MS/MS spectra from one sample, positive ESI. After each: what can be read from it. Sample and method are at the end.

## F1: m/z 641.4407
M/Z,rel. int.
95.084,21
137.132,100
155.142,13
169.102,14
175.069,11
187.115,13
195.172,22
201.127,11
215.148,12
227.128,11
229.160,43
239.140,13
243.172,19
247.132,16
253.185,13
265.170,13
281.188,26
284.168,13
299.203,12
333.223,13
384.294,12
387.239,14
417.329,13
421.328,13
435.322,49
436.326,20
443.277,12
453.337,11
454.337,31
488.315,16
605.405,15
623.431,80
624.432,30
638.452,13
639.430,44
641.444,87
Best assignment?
Losses from the precursor: H2O to 623.431. Fragments with one fitting formula: 137.132 C10H17+. Observed at 6.8 min.

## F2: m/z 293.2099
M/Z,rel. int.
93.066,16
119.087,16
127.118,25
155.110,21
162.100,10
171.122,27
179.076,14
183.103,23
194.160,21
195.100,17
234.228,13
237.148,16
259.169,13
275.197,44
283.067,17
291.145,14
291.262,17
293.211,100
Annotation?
Tentative composition C18H29O3+. A better scan would help confirm this. Observed at 6.8 min.

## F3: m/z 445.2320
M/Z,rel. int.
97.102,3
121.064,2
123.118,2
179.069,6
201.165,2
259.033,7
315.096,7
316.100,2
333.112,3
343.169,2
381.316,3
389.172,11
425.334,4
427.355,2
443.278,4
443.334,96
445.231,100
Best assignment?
Tentative composition C20H39NaO7P+. Observed at 6.8 min.

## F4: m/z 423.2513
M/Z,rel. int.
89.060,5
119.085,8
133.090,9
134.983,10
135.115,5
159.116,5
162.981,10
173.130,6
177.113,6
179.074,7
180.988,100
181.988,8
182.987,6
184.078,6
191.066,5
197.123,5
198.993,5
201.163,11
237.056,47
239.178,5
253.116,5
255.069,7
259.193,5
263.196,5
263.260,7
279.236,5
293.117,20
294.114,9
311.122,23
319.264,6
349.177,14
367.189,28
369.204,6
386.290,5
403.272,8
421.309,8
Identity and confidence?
Tentative composition C20H40O7P+. Some main peaks are unassigned, so the spectrum may be mixed. Observed at 6.8 min.

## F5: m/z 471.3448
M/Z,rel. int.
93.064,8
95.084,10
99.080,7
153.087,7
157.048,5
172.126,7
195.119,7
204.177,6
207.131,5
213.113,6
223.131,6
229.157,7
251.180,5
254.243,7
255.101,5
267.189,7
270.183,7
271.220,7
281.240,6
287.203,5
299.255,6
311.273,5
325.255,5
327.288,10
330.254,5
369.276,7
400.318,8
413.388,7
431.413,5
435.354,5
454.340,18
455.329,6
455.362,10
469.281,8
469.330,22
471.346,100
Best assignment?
Tentative composition C30H47O4+. Observed at 6.9 min.

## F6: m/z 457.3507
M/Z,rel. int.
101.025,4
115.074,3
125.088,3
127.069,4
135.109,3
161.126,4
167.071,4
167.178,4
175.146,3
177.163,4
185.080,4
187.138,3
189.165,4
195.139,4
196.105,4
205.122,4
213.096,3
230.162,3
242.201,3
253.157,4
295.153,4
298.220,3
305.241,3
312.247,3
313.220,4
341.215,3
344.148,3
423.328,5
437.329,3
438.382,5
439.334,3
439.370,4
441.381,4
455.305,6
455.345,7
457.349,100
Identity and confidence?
Tentative composition C24H50NaO6+. This ion alone may not settle the call. Observed at 6.9 min.

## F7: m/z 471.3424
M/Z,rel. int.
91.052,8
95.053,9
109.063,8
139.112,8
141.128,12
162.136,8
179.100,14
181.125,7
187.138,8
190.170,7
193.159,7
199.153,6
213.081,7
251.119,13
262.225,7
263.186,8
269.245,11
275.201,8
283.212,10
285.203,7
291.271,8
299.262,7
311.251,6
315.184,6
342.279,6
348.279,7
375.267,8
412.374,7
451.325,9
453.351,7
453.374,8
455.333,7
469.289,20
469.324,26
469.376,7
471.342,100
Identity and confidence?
Tentative composition C30H47O4+. A better scan would help confirm this. Observed at 6.9 min.

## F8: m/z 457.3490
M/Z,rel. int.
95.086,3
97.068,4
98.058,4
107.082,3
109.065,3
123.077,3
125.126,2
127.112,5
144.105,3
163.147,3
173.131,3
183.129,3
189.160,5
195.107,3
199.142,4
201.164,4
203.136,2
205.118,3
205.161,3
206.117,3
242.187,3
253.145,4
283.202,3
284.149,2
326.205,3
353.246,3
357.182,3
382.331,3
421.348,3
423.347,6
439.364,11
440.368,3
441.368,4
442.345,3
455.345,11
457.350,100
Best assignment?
The ion is C24H50NaO6+. This ion alone may not settle the call. Observed at 6.9 min.

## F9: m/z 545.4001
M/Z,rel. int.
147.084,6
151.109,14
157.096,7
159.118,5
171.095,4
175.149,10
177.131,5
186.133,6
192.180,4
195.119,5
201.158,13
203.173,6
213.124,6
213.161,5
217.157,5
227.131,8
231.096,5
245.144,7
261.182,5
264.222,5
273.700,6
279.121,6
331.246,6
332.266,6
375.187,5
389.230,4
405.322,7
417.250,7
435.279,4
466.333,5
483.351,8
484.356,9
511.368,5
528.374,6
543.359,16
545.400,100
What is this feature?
Losses from the precursor: NH3 to 528.374. Fragments with one fitting formula: 159.118 C12H15+. Observed at 6.9 min.

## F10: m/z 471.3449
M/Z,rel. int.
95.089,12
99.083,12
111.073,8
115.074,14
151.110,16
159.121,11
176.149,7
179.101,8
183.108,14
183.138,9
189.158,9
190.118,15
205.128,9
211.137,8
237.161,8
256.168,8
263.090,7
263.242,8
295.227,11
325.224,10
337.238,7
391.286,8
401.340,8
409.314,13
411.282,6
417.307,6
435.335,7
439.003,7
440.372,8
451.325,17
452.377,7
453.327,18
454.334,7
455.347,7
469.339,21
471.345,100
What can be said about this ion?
The ion is C30H47O4+. A better scan would help confirm this. Observed at 6.9 min.

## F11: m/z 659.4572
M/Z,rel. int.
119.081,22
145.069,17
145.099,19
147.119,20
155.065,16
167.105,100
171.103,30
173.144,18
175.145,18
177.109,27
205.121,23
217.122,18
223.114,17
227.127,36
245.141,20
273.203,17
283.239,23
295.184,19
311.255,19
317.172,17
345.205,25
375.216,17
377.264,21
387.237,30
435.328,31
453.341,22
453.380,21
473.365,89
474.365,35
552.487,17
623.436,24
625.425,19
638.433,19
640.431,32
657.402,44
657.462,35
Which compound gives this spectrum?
Losses from the precursor: 2 H2O to 623.436. Observed at 6.9 min.

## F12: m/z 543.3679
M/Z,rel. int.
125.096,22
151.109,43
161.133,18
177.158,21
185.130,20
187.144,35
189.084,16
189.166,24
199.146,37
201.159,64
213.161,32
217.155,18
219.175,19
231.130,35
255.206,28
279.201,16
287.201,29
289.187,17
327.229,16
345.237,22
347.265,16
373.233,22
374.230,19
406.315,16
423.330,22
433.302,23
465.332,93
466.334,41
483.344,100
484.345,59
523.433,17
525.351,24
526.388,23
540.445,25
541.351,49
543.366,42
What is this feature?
Tentative composition C33H51O6+. Some main peaks are unassigned, so the spectrum may be mixed. Observed at 6.9 min.

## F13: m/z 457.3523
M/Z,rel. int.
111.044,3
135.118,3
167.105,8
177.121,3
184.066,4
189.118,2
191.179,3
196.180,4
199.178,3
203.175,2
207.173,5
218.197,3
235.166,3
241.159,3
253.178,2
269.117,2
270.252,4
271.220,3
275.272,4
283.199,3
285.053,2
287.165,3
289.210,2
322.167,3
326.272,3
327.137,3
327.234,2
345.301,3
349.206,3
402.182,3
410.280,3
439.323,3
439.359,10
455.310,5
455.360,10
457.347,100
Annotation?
Tentative composition C24H50NaO6+. This ion alone may not settle the call. Observed at 6.9 min.

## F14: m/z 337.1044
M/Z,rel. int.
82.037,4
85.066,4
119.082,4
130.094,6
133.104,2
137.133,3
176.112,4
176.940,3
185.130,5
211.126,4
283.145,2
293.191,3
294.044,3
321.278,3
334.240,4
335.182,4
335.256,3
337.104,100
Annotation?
Tentative composition C20H17O5+. May be an in-source fragment. Observed at 7.0 min.

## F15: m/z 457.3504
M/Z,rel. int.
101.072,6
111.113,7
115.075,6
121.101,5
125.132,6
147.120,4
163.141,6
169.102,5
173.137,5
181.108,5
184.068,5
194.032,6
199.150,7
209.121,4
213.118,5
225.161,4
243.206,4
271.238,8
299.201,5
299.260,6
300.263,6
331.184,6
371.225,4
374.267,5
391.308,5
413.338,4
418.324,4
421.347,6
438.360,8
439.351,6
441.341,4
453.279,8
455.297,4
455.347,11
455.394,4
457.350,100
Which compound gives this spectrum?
Tentative composition C24H50NaO6+. This ion alone may not settle the call. Observed at 7.0 min.

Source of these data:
Instrument: maXis
Run details: run type: blank
Study: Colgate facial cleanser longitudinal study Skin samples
Keywords: Facial cleanser, skin, temporal
Accession: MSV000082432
